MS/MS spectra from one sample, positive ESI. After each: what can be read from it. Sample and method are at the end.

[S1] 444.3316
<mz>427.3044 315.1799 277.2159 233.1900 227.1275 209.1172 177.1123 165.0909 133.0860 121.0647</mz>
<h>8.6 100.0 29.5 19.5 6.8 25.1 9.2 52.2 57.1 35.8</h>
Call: [M+NH4]+ of C24H42O6, probably CC(C)(C)CC(C)(C)c1ccc(OCCOCCOCCOCCOCCO)cc1. Likely class: Benzene and substituted derivatives. (p = 0.71). Retention time: 6.3 min.
Peak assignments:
- 121.0647 = C8H9O+
- 165.0909 = C10H13O2+
- 209.1172 = C12H17O3+
- 227.1275 = C12H19O4+
- 233.1900 = C16H25O+ (*CCOc1ccc(C(C)(C)CC(C)(C)C)cc1)
- 315.1799 = C16H27O6+ (*c1ccc(OCCOCCOCCOCCOCCO)cc1)
- 427.3044 = C24H43O6+ (loss of NH3)
Candidates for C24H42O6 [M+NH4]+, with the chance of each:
- CC(C)(C)CC(C)(C)c1ccc(OCCOCCOCCOCCOCCO)cc1: 71%
- CCCCCC(C)(C)c1ccc(OCCOCCOCCOCCOCCO)cc1: 4%
- something else: 25%

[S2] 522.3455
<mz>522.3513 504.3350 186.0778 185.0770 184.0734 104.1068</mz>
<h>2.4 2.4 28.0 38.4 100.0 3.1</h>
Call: A weak lead: LPC 18:2, C26H50NO7P, [M+H]+. What was isolated is the M+2 isotope of that ion. (p = 0.51). Retention time: 6.7 min.

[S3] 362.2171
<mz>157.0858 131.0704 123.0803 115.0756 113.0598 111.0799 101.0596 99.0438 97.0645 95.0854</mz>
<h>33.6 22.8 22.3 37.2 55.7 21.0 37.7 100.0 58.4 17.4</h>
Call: Ion C17H32NO7+, likely [M+NH4]+ of C17H28O7; structure open. (p = 0.78). Retention time: 7.0 min.
Peak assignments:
- 95.0854 = C7H11+
- 97.0645 = C6H9O+
- 99.0438 = C5H7O2+
- 101.0596 = C5H9O2+
- 111.0799 = C7H11O+
- 113.0598 = C6H9O2+
- 115.0756 = C6H11O2+
- 123.0803 = C8H11O+
- 131.0704 = C6H11O3+
- 157.0858 = C8H13O3+

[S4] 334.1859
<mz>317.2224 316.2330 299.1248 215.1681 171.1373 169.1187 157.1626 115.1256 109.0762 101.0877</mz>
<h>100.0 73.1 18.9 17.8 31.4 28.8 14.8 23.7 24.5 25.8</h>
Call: Ion formula C15H28NO7+; adduct and structure open. A better scan would help confirm this. Retention time: 7.3 min.

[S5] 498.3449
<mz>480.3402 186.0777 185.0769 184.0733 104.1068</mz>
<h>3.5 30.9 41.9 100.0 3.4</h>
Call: Best ion formula, uncertain: C24H51NO7P+. What was isolated is the M+2 isotope of that ion. (p = 0.84). Retention time: 7.3 min.

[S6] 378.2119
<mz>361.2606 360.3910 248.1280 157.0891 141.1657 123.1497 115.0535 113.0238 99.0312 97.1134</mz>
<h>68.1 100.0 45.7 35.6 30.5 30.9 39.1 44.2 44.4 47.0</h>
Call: By mass alone: 115.0535 C9H7+, 113.0238 C5H5O3+. No confident formula. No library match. Retention time: 6.4 min.

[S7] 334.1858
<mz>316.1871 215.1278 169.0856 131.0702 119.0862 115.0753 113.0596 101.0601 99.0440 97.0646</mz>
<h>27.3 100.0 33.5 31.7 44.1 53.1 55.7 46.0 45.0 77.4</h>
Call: Ion C15H28NO7+, likely [M+NH4]+ of C15H24O7; structure open. A better scan would help confirm this. (p = 0.73). Retention time: 6.8 min.
Peak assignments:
- 97.0646 = C6H9O+
- 99.0440 = C5H7O2+
- 101.0601 = C5H9O2+
- 113.0596 = C6H9O2+
- 115.0753 = C6H11O2+
- 119.0862 = C9H11+
- 131.0702 = C6H11O3+
- 169.0856 = C9H13O3+
- 215.1278 = C11H19O4+

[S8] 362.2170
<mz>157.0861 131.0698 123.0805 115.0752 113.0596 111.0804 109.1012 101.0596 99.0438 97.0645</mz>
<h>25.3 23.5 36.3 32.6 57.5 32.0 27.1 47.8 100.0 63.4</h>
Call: Ion C17H32NO7+, likely [M+NH4]+ of C17H28O7; structure open. (p = 0.78). Retention time: 7.5 min.
Peak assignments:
- 97.0645 = C6H9O+
- 99.0438 = C5H7O2+
- 101.0596 = C5H9O2+
- 109.1012 = C8H13+
- 111.0804 = C7H11O+
- 113.0596 = C6H9O2+
- 115.0752 = C6H11O2+
- 123.0805 = C8H11O+
- 131.0698 = C6H11O3+
- 157.0861 = C8H13O3+

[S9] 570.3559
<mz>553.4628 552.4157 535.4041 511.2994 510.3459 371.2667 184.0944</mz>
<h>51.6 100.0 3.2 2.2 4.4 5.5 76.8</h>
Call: Best ion formula, uncertain: C30H53NO7P+. A better scan would help confirm this. Much of the strong signal is not assigned to this ion. Retention time: 7.2 min.

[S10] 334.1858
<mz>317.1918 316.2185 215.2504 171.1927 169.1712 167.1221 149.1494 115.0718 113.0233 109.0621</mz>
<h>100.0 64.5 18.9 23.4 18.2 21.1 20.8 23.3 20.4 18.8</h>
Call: Best ion formula, uncertain: C15H28NO7+. A better scan would help confirm this. Retention time: 6.8 min.

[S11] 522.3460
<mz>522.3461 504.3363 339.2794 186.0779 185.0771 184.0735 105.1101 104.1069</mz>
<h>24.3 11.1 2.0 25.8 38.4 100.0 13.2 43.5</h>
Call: A weak lead: LPC 18:2, C26H50NO7P, [M+H]+. What was isolated is the M+2 isotope of that ion. (p = 0.60). Retention time: 6.8 min.

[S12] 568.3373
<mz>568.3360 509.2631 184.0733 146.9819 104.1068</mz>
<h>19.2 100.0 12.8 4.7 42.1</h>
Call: Ion C28H52NNaO7P+, likely [M+Na]+ of C28H52NO7P; structure open. (p = 0.92). Retention time: 7.4 min.
Peak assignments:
- 104.1068 = C5H14NO+
- 146.9819 = C2H5NaO4P+
- 509.2631 = C25H43NaO7P+ (loss of C3H9N)
- 568.3360 = C28H52NNaO7P+ precursor

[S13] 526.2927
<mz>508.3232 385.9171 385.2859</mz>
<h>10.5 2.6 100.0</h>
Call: Best ion formula, uncertain: C30H36N7O2+. A better scan would help confirm this. Much of the strong signal is not assigned to this ion. Retention time: 6.6 min.

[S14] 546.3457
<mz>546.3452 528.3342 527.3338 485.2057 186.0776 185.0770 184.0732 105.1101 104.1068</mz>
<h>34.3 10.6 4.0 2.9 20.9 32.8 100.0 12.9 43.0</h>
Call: Losses from the precursor: H2O to 528.3342. By mass alone: 104.1068 C5H14NO+. No confident formula. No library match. Retention time: 6.8 min.

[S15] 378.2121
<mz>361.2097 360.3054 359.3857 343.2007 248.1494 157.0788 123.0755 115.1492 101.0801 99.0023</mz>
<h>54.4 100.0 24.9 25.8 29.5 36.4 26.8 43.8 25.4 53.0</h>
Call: No confident formula. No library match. Retention time: 6.8 min.

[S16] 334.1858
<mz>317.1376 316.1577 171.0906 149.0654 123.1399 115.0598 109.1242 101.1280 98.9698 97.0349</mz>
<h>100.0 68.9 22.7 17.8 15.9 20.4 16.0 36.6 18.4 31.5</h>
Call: Ion formula C15H28NO7+; adduct and structure open. A better scan would help confirm this. Retention time: 6.3 min.

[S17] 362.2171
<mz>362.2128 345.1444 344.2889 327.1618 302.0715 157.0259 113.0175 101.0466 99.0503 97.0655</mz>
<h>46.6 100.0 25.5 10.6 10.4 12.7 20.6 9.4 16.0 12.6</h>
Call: Ion formula C17H32NO7+; adduct and structure open. A better scan would help confirm this. Retention time: 7.0 min.

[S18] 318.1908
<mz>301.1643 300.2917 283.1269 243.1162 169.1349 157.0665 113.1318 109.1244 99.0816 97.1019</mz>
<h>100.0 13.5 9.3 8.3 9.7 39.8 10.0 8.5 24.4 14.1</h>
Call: Ion C15H28NO6+, likely [M+NH4]+ of C15H24O6; structure open. A better scan would help confirm this. (p = 0.84). Retention time: 6.5 min.
Peak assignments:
- 97.1019 = C7H13+
- 113.1318 = C8H17+
- 301.1643 = C15H25O6+ (loss of NH3)
Candidates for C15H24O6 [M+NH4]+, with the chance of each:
- CC=COC1C(C2COC(C)(C)O2)OC2OC(C)(C)OC21: 10%
- something else: 90%

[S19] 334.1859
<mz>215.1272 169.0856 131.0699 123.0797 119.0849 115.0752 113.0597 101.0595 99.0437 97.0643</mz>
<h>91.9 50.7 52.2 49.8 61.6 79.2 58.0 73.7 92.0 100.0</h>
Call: Ion C15H28NO7+, likely [M+NH4]+ of C15H24O7; structure open. A better scan would help confirm this. (p = 0.74). Retention time: 7.2 min.
Peak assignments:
- 97.0643 = C6H9O+
- 99.0437 = C5H7O2+
- 101.0595 = C5H9O2+
- 113.0597 = C6H9O2+
- 115.0752 = C6H11O2+
- 119.0849 = C9H11+
- 123.0797 = C8H11O+
- 131.0699 = C6H11O3+
- 169.0856 = C9H13O3+
- 215.1272 = C11H19O4+

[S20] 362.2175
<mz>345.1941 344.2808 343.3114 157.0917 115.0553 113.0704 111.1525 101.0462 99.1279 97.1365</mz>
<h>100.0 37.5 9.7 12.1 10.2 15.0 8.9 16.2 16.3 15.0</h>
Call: Ion formula C17H32NO7+; adduct and structure open. A better scan would help confirm this. Retention time: 6.6 min.

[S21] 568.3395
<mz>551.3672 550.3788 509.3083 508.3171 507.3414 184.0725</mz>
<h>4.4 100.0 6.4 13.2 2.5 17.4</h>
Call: Ion formula C30H51NO7P+; adduct and structure open. A better scan would help confirm this. Much of the strong signal is not assigned to this ion. Retention time: 6.7 min.

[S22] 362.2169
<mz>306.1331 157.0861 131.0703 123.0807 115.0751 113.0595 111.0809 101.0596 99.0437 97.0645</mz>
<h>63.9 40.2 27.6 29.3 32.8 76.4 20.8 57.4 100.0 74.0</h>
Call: Ion C17H32NO7+, likely [M+NH4]+ of C17H28O7; structure open. A better scan would help confirm this. (p = 0.75). Retention time: 7.3 min.
Peak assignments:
- 97.0645 = C6H9O+
- 99.0437 = C5H7O2+
- 101.0596 = C5H9O2+
- 111.0809 = C7H11O+
- 113.0595 = C6H9O2+
- 115.0751 = C6H11O2+
- 123.0807 = C8H11O+
- 131.0703 = C6H11O3+
- 157.0861 = C8H13O3+

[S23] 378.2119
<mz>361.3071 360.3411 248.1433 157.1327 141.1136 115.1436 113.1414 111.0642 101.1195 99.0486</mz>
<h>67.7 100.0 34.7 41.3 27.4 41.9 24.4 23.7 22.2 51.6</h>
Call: Best ion formula, uncertain: C17H32NO8+. A better scan would help confirm this. Retention time: 6.9 min.

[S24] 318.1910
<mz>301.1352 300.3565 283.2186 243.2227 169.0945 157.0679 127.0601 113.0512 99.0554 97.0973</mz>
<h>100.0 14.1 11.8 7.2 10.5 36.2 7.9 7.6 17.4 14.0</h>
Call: Ion formula C15H28NO6+; adduct and structure open. A better scan would help confirm this. Much of the strong signal is not assigned to this ion. Retention time: 7.4 min.

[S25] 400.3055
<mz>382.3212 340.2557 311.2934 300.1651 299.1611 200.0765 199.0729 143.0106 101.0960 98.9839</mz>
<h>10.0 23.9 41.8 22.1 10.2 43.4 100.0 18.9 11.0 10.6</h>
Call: Best ion formula, uncertain: C22H42NO5+. A better scan would help confirm this. Retention time: 6.3 min.

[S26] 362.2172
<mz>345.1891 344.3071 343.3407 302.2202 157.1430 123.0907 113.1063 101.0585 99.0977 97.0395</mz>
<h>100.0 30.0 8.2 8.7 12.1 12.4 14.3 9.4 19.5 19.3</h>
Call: Ion formula C17H32NO7+; adduct and structure open. A better scan would help confirm this. Retention time: 7.1 min.

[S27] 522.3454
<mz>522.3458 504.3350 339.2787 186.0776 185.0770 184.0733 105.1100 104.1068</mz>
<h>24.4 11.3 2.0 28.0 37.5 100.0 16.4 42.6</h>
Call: A weak lead: LPC 18:2, C26H50NO7P, [M+H]+. What was isolated is the M+2 isotope of that ion. (p = 0.51). Retention time: 7.0 min.

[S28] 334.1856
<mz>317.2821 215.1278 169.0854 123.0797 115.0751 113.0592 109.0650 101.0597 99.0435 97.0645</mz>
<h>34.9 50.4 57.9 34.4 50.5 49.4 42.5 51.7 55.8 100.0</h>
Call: Ion C15H28NO7+, likely [M+NH4]+ of C15H24O7; structure open. A better scan would help confirm this. (p = 0.75). Retention time: 7.1 min.
Peak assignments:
- 97.0645 = C6H9O+
- 99.0435 = C5H7O2+
- 101.0597 = C5H9O2+
- 109.0650 = C7H9O+
- 113.0592 = C6H9O2+
- 115.0751 = C6H11O2+
- 123.0797 = C8H11O+
- 169.0854 = C9H13O3+
- 215.1278 = C11H19O4+

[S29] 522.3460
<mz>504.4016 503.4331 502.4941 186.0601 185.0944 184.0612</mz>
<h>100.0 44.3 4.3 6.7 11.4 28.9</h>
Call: Best ion formula, uncertain: C26H51NO7P+. What was isolated is the M+2 isotope of that ion. Retention time: 6.8 min.

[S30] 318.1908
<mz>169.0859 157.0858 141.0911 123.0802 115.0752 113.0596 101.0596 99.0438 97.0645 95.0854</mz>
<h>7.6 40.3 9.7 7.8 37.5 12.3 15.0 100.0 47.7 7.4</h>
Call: Ion C15H28NO6+, likely [M+NH4]+ of C15H24O6; structure open. (p = 0.87). Retention time: 6.5 min.
Peak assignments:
- 95.0854 = C7H11+
- 97.0645 = C6H9O+
- 99.0438 = C5H7O2+
- 101.0596 = C5H9O2+
- 113.0596 = C6H9O2+
- 115.0752 = C6H11O2+
- 123.0802 = C8H11O+
- 141.0911 = C8H13O2+
- 157.0858 = C8H13O3+
- 169.0859 = C9H13O3+
Candidates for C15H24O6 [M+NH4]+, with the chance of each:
- CC=COC1C(C2COC(C)(C)O2)OC2OC(C)(C)OC21: 11%
- something else: 89%

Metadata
Organism or sample type: Homo sapiens
MS platform: LTQ Velos ETD
Run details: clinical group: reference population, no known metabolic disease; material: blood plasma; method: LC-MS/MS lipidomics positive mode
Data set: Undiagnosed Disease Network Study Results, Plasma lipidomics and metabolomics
